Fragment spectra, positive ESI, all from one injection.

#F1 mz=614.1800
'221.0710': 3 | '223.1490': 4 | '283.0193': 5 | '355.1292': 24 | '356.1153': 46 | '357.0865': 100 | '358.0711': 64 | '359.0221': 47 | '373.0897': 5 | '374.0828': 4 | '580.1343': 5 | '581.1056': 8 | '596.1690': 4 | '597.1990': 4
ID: Tentative formulas, best first: C29H32N3O10S+ (92% of fragment height). Elutes at 20.5 min.

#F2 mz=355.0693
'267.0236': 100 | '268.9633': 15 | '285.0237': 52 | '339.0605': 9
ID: Reads as siloxane background ion. A better scan would help confirm this. (p = 0.93). Elutes at 20.5 min.

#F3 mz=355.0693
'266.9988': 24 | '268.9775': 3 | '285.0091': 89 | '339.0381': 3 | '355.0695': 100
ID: Reads as siloxane background ion. (p = 0.95). Elutes at 20.5 min.

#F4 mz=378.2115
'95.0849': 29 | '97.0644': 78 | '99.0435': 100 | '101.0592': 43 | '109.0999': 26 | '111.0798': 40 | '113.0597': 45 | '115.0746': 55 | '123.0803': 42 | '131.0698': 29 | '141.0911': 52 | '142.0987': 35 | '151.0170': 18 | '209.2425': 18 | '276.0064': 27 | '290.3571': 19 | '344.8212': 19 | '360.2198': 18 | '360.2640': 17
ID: Tentative composition C17H32NO8+. A better scan would help confirm this. (p = 0.79). Elutes at 20.3 min.
Fragment ions: 95.0849 C7H11+; 97.0644 C6H9O+; 99.0435 C5H7O2+; 101.0592 C5H9O2+; 109.0999 C8H13+; 111.0798 C7H11O+; 113.0597 C6H9O2+; 115.0746 C6H11O2+; 123.0803 C8H11O+; 131.0698 C6H11O3+; 141.0911 C8H13O2+

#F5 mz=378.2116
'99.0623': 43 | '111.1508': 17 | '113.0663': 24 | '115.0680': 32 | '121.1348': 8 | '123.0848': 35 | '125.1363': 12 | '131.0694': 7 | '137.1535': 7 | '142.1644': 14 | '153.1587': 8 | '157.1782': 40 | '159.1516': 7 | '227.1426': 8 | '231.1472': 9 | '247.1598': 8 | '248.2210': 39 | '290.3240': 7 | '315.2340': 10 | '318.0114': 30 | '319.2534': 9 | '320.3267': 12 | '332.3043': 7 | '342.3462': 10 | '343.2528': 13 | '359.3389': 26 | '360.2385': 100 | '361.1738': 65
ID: Tentative composition C17H32NO8+. A better scan would help confirm this. Some main peaks are unassigned, so the spectrum may be mixed. Elutes at 20.1 min.

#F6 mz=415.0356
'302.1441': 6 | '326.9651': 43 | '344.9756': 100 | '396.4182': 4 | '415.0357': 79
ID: Reads as inorganic or metal-containing ion. (p = 0.80). Elutes at 20.6 min.

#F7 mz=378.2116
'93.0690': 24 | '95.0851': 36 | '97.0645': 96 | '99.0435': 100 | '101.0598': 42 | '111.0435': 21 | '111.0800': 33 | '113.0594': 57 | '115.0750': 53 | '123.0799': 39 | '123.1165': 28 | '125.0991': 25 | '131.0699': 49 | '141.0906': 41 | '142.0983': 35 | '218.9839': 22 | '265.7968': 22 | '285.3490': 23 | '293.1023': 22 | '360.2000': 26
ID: Tentative composition C17H32NO8+. A better scan would help confirm this. (p = 0.79). Elutes at 20.1 min.
Fragment ions: 93.0690 C7H9+; 95.0851 C7H11+; 97.0645 C6H9O+; 99.0435 C5H7O2+; 101.0598 C5H9O2+; 111.0435 C6H7O2+; 111.0800 C7H11O+; 113.0594 C6H9O2+; 115.0750 C6H11O2+; 123.0799 C8H11O+; 123.1165 C9H15+; 131.0699 C6H11O3+; 141.0906 C8H13O2+; 360.2000 C17H30NO7+ loss of H2O
Candidates for C17H28O8 [M+NH4]+, with the chance of each: CC(=O)OCC1OC(OCCCCC(=O)O)C(C)C(C)C1OC(C)=O 0.10; other 0.90

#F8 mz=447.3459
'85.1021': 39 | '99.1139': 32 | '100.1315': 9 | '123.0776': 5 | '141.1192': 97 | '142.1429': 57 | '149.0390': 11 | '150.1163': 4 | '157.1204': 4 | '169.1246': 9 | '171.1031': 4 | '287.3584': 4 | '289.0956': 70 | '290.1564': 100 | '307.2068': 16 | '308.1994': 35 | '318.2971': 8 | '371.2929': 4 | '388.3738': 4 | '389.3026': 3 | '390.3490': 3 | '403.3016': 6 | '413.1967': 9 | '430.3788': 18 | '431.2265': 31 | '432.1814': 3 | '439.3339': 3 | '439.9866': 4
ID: Tentative composition C28H47O4+. Some main peaks are unassigned, so the spectrum may be mixed. Elutes at 20.3 min.

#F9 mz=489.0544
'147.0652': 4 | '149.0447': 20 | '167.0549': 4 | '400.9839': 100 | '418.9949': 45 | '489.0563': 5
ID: Tentative formulas, best first: C15H23O14P2+ (80% of fragment height). Elutes at 20.5 min.

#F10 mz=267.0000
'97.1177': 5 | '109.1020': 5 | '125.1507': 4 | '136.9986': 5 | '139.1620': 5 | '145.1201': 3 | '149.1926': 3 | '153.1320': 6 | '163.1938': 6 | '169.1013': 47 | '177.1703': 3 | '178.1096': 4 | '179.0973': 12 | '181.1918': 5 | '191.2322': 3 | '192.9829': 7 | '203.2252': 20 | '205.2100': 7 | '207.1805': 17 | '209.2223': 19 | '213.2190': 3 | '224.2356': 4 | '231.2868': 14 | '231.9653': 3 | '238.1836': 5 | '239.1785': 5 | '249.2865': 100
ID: No confident match or formula. Elutes at 20.6 min.

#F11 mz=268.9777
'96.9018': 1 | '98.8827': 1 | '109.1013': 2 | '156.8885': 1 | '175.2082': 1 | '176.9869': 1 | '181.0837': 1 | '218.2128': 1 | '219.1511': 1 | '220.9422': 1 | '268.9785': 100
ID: Reads as inorganic or metal-containing ion. A better scan would help confirm this. (p = 0.76). Elutes at 20.5 min.

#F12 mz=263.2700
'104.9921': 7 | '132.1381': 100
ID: Tentative composition C14H35N2O2+. (p = 0.74). Elutes at 20.2 min.
Fragment ions: 132.1381 C7H18NO+ loss of C7H17NO

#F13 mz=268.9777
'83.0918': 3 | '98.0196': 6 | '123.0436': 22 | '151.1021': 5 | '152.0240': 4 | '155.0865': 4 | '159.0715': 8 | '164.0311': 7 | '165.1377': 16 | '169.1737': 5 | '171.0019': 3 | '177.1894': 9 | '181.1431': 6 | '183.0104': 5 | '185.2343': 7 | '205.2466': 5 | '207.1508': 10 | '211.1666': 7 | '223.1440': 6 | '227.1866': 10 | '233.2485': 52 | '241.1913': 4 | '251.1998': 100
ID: Reads as inorganic or metal-containing ion. A better scan would help confirm this. (p = 0.76). Elutes at 20.5 min.

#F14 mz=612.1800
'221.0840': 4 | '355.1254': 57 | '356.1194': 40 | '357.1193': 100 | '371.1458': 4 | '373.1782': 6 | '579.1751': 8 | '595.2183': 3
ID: Reads as siloxane background ion. A better scan would help confirm this. (p = 0.93). Elutes at 20.6 min.

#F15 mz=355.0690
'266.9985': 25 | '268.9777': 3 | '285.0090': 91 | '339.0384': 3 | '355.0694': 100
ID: Reads as siloxane background ion. (p = 0.95). Elutes at 20.6 min.

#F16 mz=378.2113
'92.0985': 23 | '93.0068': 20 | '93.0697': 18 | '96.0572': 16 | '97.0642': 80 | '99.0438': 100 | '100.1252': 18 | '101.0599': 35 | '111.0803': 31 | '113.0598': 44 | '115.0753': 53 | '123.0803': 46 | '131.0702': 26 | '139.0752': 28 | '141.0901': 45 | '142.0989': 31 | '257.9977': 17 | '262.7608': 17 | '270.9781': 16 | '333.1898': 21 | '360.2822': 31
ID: Tentative composition C17H32NO8+. A better scan would help confirm this. (p = 0.76). Elutes at 20.7 min.
Fragment ions: 93.0697 C7H9+; 97.0642 C6H9O+; 99.0438 C5H7O2+; 101.0599 C5H9O2+; 111.0803 C7H11O+; 113.0598 C6H9O2+; 115.0753 C6H11O2+; 123.0803 C8H11O+; 131.0702 C6H11O3+; 139.0752 C8H11O2+; 141.0901 C8H13O2+; 333.1898 C16H29O7+ loss of CH3NO

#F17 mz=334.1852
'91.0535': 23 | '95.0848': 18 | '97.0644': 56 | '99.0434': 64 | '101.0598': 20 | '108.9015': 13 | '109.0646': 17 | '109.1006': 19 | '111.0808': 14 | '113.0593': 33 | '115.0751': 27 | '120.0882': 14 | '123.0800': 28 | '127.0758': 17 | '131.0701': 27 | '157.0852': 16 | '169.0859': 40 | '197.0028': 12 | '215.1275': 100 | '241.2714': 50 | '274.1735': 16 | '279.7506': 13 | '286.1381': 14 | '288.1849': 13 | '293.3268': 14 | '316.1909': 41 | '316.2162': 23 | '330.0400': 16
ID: Tentative composition C15H28NO7+. This spectrum alone may not be enough to confirm it. (p = 0.79). Elutes at 20.3 min.
Fragment ions: 91.0535 C7H7+; 95.0848 C7H11+; 97.0644 C6H9O+; 99.0434 C5H7O2+; 101.0598 C5H9O2+; 109.0646 C7H9O+; 109.1006 C8H13+; 111.0808 C7H11O+; 113.0593 C6H9O2+; 115.0751 C6H11O2+; 123.0800 C8H11O+; 127.0758 C7H11O2+; 131.0701 C6H11O3+; 157.0852 C8H13O3+ loss of C7H15NO4; 169.0859 C9H13O3+ loss of C6H15NO4; 215.1275 C11H19O4+ loss of C4H9NO3

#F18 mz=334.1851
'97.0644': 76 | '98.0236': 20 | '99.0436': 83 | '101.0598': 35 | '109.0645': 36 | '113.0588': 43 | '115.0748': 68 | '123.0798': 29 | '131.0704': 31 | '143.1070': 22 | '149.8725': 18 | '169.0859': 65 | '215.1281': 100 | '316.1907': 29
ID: Tentative composition C15H28NO7+. This spectrum alone may not be enough to confirm it. (p = 0.82). Elutes at 20.7 min.
Fragment ions: 97.0644 C6H9O+; 99.0436 C5H7O2+; 101.0598 C5H9O2+; 109.0645 C7H9O+; 113.0588 C6H9O2+; 115.0748 C6H11O2+; 123.0798 C8H11O+; 131.0704 C6H11O3+; 143.1070 C8H15O2+ loss of C7H13NO5; 169.0859 C9H13O3+ loss of C6H15NO4; 215.1281 C11H19O4+ loss of C4H9NO3

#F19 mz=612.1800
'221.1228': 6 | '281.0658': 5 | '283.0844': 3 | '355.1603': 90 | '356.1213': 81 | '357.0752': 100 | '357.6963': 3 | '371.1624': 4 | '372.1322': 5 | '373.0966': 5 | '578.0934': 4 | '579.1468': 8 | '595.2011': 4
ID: Reads as siloxane background ion. A better scan would help confirm this. (p = 0.93). Elutes at 20.5 min.

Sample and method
Acquired on: LTQ Velos ETD
Run type: blank
Method: LC-MS/MS lipidomics, positive mode
Data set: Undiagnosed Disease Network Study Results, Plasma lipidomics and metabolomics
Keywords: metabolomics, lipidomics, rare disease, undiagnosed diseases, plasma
